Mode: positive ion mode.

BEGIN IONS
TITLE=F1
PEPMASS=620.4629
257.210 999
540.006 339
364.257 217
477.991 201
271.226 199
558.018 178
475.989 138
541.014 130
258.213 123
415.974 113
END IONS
Likely formula C33H66NO7P ([M+H]+, ion C33H67NO7P+). Retention 759 s.

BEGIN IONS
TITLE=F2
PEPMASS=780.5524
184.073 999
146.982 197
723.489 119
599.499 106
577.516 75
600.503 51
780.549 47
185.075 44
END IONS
Tentative composition C42H80NNaO8P+. Likely class: Glycerophospholipids. Retention 826 s.
Peak formulas, by exact mass: 146.982 C2H5NaO4P+; 723.489 C39H73NaO8P+; 780.549 C42H80NNaO8P+ (precursor)

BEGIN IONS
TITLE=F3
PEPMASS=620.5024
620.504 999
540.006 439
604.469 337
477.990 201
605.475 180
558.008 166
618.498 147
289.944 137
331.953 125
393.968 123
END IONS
Unknown. Retention 844 s.

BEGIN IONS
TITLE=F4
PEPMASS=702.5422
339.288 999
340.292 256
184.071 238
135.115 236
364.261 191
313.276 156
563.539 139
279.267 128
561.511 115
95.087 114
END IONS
Likely formula C39H76NO7P ([M+H]+, ion C39H77NO7P+). Likely class: Glycerophospholipids. Retention 828 s.
Peak formulas, by exact mass: 279.267 C19H35O+; 339.288 C21H39O3+; 563.539 C37H71O3+

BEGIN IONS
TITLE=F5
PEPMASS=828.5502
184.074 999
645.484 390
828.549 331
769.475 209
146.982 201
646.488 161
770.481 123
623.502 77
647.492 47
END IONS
Tentative composition C46H80NNaO8P+. Retention 781 s.
Peak formulas, by exact mass: 146.982 C2H5NaO4P+; 769.475 C43H71NaO8P+; 770.481 C43H72NaO8P+•; 828.549 C46H80NNaO8P+ (precursor)

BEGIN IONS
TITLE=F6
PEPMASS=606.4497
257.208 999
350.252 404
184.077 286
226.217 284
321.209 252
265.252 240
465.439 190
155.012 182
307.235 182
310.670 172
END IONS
Tentative composition C32H65NO7P+. Retention 747 s.

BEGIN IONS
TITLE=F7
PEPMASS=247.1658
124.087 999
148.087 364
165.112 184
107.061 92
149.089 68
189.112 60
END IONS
Possibly a dimer of the ion at 124.087. Tentative formulas, best first: C11H23N2O4+, score 0.71. If C11H23N2O4+: fragment formulas: 189.112 C9H17O4+, 165.112 C7H17O4+, 107.061 C6H7N2+. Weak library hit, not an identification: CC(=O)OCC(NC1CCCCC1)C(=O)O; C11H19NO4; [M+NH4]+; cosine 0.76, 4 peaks. Retention 978 s.

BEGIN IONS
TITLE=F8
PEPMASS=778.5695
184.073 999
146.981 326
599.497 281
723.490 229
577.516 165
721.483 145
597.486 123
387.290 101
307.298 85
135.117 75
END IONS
Tentative composition C45H81NO7P+. Likely class: Glycerophospholipids. A better scan would help confirm this. Retention 831 s.
Peak formulas, by exact mass: 135.117 C10H15+; 184.073 C5H15NO4P+; 307.298 C21H39O+; 387.290 C25H39O3+; 577.516 C37H69O4+

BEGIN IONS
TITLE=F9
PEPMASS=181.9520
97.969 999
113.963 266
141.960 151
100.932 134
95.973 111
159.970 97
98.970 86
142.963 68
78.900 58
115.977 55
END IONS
Reads as inorganic or metal-containing ion. Retention 1010 s.

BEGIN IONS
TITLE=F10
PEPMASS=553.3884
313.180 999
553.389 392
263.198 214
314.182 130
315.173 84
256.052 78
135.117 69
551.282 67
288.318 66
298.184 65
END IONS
Tentative composition C30H58NaO5S+. A better scan would help confirm this. Retention 800 s.
Possible structures for C30H58O5S [M+Na]+ (probability): Didodecyl 3,3'-sulphinylbispropionate, CCCCCCCCCCCCOC(=O)CC[S+]([O-])CCC(=O)OCCCCCCCCCCCC: 0.24; not listed: 0.76
Peak formulas, by exact mass: 135.117 C10H15+; 313.180 C15H30NaO3S+; 553.389 C30H58NaO5S+ (precursor)

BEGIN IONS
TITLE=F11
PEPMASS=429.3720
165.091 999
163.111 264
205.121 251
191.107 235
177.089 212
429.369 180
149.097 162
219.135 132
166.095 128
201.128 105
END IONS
Ion formula C29H49O2+; adduct and structure open. A better scan would help confirm this. Retention 795 s.
Peak formulas, by exact mass: 149.097 C10H13O+; 163.111 C11H15O+; 165.091 C10H13O2+; 191.107 C12H15O2+; 201.128 C14H17O+; 205.121 C13H17O2+; 429.369 C29H49O2+ (precursor)

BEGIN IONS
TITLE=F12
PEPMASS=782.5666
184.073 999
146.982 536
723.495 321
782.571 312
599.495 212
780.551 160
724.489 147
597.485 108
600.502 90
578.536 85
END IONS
Tentative composition C42H82NNaO8P+. Likely class: Glycerophospholipids. Retention 975 s.
Peak formulas, by exact mass: 146.982 C2H5NaO4P+; 723.495 C39H73NaO8P+; 724.489 C38H72NNaO8P+; 782.571 C42H82NNaO8P+ (precursor)

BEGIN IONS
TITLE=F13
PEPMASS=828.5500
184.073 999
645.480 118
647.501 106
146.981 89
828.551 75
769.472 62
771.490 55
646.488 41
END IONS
Tentative composition C46H80NNaO8P+. Retention 795 s.
Peak formulas, by exact mass: 146.981 C2H5NaO4P+; 769.472 C43H71NaO8P+; 771.490 C43H73NaO8P+; 828.551 C46H80NNaO8P+ (precursor)

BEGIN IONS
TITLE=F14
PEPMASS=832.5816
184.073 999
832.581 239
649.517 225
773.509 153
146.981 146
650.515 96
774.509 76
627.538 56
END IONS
Tentative composition C46H84NNaO8P+. Likely class: Glycerophospholipids. Retention 827 s.
Peak formulas, by exact mass: 146.981 C2H5NaO4P+; 773.509 C43H75NaO8P+; 774.509 C42H74NNaO8P+; 832.581 C46H84NNaO8P+ (precursor)

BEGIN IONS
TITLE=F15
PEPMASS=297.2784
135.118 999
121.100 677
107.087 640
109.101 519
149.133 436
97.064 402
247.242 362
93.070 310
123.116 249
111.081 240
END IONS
A weak lead: FA 18:1 methyl ester, C19H36O2, [M+H]+. Retention 765 s.
Peak formulas, by exact mass: 93.070 C7H9+; 97.064 C6H9O+; 107.087 C8H11+; 109.101 C8H13+; 111.081 C7H11O+; 121.100 C9H13+; 123.116 C9H15+; 135.118 C10H15+; 149.133 C11H17+; 247.242 C18H31+

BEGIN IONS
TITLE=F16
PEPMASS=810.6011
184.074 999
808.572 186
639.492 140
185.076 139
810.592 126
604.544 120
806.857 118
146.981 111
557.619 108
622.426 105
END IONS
Likely formula C46H84NO8P ([M+H]+, ion C46H85NO8P+). Likely class: Glycerophospholipids. Retention 860 s.
Peak formulas, by exact mass: 184.074 C5H15NO4P+; 604.544 C35H75NO4P+; 639.492 C34H72O8P+; 810.592 C46H85NO8P+ (precursor)

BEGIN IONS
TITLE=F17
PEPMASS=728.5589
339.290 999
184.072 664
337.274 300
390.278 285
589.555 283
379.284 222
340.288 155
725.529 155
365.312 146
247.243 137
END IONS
Tentative composition C41H79NO7P+. Retention 836 s.
Peak formulas, by exact mass: 184.072 C5H15NO4P+; 247.243 C18H31+; 337.274 C21H37O3+; 339.290 C21H39O3+; 379.284 C23H39O4+; 589.555 C39H73O3+

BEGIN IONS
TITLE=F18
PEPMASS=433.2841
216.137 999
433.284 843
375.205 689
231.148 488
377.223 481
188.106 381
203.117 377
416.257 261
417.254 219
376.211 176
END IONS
[M+H]+ of C28H36N2O2, probably CCOc1ccc2c(c1)C(C)=CC(C)(C)N2c1cc(OCC)cc2c1NC(C)(C)C=C2C. Likely class: Quinolines and derivatives. Retention 720 s.
Possible structures for C28H36N2O2 [M+H]+ (probability): CCOc1ccc2c(c1)C(C)=CC(C)(C)N2c1cc(OCC)cc2c1NC(C)(C)C=C2C: 0.72; not listed: 0.28
Peak formulas, by exact mass: 188.106 C12H14NO+; 203.117 C12H15N2O+; 216.137 C14H18NO+; 231.148 C14H19N2O+; 375.205 C24H27N2O2+; 377.223 C24H29N2O2+; 416.257 C28H34NO2+; 417.254 C27H33N2O2+; 433.284 C28H37N2O2+ (precursor)

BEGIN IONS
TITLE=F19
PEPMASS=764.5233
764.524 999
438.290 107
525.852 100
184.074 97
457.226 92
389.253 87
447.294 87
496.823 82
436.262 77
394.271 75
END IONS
Tentative composition C43H75NO8P+. Retention 891 s.

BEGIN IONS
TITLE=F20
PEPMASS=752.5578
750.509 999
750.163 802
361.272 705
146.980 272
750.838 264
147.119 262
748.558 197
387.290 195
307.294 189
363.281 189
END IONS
Tentative composition C43H79NO7P+. Retention 845 s.

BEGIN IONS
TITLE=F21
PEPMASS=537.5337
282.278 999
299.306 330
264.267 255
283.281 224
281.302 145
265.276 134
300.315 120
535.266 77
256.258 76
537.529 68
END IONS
Tentative composition C34H69N2O2+. Retention 843 s.
Possible structures for C34H68N2O2 [M+H]+ (probability): N-[2-(hexadecanoylamino)ethyl]hexadecanamide, CCCCCCCCCCCCCCCC(=O)NCCNC(=O)CCCCCCCCCCCCCCC: 0.40; not listed: 0.60
Peak formulas, by exact mass: 264.267 C18H34N+; 282.278 C18H36NO+; 299.306 C18H39N2O+; 537.529 C34H69N2O2+ (precursor)

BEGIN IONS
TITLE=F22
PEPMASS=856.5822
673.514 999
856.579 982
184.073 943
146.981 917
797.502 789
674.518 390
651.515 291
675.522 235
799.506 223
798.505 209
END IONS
Tentative composition C48H84NNaO8P+. Likely class: Glycerophospholipids. Retention 818 s.
Peak formulas, by exact mass: 146.981 C2H5NaO4P+; 856.579 C48H84NNaO8P+ (precursor)

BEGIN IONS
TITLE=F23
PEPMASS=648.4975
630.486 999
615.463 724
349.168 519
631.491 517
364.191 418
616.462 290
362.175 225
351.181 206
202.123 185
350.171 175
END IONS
Tentative composition C42H66NO4+. Retention 820 s.
Peak formulas, by exact mass: 202.123 C13H16NO+; 349.168 C22H23NO3+•; 351.181 C22H25NO3+•; 364.191 C23H26NO3+; 615.463 C41H61NO3+•; 630.486 C42H64NO3+; 631.491 C42H65NO3+•

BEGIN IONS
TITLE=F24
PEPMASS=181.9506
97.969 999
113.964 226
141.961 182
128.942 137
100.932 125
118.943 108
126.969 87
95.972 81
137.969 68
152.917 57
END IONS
Reads as inorganic or metal-containing ion. Retention 1014 s.

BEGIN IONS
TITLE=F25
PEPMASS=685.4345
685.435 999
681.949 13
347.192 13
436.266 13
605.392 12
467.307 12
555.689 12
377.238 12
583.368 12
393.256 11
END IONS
Ion formula C42H63NaO4P+; adduct and structure open. Another ion of the same compound would help confirm this. Retention 886 s.

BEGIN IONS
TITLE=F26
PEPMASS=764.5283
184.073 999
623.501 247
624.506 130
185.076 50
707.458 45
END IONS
Likely the lipid PE 38:6 (C43H74NO8P, [M+H]+). Retention 784 s.
Peak formulas, by exact mass: 184.073 C5H15NO4P+

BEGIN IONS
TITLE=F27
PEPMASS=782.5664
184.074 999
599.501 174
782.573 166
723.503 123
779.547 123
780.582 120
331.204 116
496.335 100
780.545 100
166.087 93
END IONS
Likely the lipid PC 36:4 (C44H80NO8P, [M+H]+). Retention 859 s.
Peak formulas, by exact mass: 166.087 C9H12NO2+; 599.501 C39H67O4+; 782.573 C44H81NO8P+ (precursor)

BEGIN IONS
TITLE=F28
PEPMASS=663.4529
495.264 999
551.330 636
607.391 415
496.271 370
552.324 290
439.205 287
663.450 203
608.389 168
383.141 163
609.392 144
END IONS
[M+H]+ of C42H63O4P, probably Tris(2,4-di-tert-butylphenyl)phosphate, CC(C)(C)c1ccc(OP(=O)(Oc2ccc(C(C)(C)C)cc2C(C)(C)C)Oc2ccc(C(C)(C)C)cc2C(C)(C)C)c(C(C)(C)C)c1. Likely class: Organic phosphoric acids and derivatives. Retention 887 s.
Possible structures for C42H63O4P [M+H]+ (probability): Tris(2,4-di-tert-butylphenyl)phosphate, CC(C)(C)c1ccc(OP(=O)(Oc2ccc(C(C)(C)C)cc2C(C)(C)C)Oc2ccc(C(C)(C)C)cc2C(C)(C)C)c(C(C)(C)C)c1: 0.81; not listed: 0.19
Peak formulas, by exact mass: 383.141 C22H24O4P+; 439.205 C26H32O4P+; 495.264 C30H40O4P+; 496.271 C30H41O4P+•; 551.330 C34H48O4P+; 607.391 C38H56O4P+; 663.450 C42H64O4P+ (precursor)

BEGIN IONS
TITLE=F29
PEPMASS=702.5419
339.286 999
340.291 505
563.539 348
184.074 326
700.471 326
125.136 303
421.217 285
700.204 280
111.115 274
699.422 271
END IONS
Tentative composition C39H77NO7P+. Retention 842 s.

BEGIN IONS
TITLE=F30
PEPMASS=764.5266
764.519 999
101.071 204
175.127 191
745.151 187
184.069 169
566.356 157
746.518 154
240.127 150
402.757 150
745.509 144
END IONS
Tentative composition C43H75NO8P+. A better scan would help confirm this. Retention 885 s.

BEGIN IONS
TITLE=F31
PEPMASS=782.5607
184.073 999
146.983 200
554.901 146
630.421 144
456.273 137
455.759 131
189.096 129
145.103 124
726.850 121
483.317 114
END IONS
Tentative composition C42H82NNaO8P+. A better scan would help confirm this. Retention 863 s.
Peak formulas, by exact mass: 146.983 C4H4O4P+; 456.273 C20H43NO8P+

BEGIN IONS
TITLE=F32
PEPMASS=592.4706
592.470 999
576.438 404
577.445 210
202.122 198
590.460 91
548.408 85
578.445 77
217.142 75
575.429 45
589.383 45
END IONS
Tentative formulas, best first: C39H62NO3+, score 0.39. Retention 838 s.

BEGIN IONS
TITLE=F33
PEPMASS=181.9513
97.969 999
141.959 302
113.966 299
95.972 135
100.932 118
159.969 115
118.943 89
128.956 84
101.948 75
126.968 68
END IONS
Reads as inorganic or metal-containing ion. Retention 1004 s.

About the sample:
Species: Mus musculus
Instrument: maXis
Preparation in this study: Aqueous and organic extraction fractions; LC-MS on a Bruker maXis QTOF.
Extract: aqueous
Project: Mouse dataset
